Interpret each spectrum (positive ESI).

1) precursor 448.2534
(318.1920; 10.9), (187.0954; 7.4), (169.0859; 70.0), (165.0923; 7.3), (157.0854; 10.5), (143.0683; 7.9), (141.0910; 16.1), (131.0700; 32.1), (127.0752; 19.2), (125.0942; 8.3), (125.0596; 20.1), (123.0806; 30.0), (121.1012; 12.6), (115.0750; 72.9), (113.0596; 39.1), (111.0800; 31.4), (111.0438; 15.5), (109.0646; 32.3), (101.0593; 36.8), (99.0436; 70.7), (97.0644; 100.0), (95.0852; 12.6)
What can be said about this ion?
Tentative composition C21H38NO9+. Estimated probability 0.59. tR 1.2 min.

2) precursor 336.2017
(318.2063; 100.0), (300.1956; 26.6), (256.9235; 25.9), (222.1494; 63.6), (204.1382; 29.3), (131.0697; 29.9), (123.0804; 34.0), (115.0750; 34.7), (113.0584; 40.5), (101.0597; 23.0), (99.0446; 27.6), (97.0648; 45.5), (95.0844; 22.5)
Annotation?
Tentative composition C15H30NO7+. Another ion of the same compound would help confirm this. Estimated probability 0.87. tR 1.3 min.

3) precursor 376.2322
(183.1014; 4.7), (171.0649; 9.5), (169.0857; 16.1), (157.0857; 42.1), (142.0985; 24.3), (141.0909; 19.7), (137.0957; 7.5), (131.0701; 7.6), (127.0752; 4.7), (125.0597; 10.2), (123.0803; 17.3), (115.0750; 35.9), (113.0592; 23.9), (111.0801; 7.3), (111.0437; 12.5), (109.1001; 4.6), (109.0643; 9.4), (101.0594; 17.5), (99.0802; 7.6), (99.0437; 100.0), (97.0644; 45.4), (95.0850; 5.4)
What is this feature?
Formula candidates: C18H34NO7+, score 0.89. By mass alone: 157.0857 C8H13O3+, 141.0909 C8H13O2+, 123.0803 C8H11O+, 115.0750 C6H11O2+, 113.0592 C6H9O2+, 101.0594 C5H9O2+, 99.0437 C5H7O2+, 97.0644 C6H9O+. tR 1.3 min.

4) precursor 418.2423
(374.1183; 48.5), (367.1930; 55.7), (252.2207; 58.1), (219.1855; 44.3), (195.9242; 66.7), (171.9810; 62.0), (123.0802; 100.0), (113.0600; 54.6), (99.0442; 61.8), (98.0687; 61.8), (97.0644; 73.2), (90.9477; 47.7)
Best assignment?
Tentative composition C20H36NO8+. Much of the strong signal is not assigned to this ion. tR 1.3 min.

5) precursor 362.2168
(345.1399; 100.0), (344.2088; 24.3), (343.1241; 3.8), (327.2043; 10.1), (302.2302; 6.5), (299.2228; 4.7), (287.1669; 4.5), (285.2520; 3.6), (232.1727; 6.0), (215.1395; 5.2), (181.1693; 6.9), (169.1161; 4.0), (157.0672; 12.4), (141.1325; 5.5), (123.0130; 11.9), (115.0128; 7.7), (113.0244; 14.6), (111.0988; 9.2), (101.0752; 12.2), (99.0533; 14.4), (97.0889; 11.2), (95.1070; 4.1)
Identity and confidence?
The ion is C17H32NO7+. A better scan would help confirm this. tR 1.4 min.

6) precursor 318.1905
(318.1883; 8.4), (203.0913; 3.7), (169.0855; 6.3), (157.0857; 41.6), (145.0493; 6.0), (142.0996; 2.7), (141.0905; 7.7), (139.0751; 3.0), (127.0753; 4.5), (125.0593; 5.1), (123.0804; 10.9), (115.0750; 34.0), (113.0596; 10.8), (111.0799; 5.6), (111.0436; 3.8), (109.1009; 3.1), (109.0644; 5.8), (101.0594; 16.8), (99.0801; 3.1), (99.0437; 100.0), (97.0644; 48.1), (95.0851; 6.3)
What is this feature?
C15H28NO6+; most likely C15H24O6 as [M+NH4]+. No structure assigned. Estimated probability 0.87. tR 1.4 min.
Candidates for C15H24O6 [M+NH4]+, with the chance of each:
CC=COC1C(C2COC(C)(C)O2)OC2OC(C)(C)OC21 0.11
none of these 0.89

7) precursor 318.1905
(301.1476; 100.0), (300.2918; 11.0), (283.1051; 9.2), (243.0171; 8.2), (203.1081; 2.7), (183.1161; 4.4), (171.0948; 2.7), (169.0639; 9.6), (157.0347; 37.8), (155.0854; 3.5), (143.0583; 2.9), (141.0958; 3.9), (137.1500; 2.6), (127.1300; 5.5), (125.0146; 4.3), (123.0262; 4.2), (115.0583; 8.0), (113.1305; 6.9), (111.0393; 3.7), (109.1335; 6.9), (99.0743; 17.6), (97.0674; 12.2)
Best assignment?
The ion is C15H28NO6+. A better scan would help confirm this. Much of the strong signal is not assigned to this ion. tR 1.4 min.

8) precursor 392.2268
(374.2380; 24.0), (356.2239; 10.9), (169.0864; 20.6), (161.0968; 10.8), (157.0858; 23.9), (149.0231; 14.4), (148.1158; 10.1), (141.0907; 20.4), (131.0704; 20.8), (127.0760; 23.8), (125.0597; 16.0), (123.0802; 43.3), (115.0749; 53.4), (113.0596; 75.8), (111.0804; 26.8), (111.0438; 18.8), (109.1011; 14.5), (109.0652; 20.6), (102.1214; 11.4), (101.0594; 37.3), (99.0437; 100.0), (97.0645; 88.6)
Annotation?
Formula candidates: C18H34NO8+, score 0.69. By mass alone: 157.0858 C8H13O3+, 123.0802 C8H11O+, 115.0749 C6H11O2+, 113.0596 C6H9O2+, 111.0804 C7H11O+, 101.0594 C5H9O2+, 99.0437 C5H7O2+, 97.0645 C6H9O+. tR 1.4 min.

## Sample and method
Organism or sample type: Homo sapiens
Instrument: LTQ Velos ETD
Study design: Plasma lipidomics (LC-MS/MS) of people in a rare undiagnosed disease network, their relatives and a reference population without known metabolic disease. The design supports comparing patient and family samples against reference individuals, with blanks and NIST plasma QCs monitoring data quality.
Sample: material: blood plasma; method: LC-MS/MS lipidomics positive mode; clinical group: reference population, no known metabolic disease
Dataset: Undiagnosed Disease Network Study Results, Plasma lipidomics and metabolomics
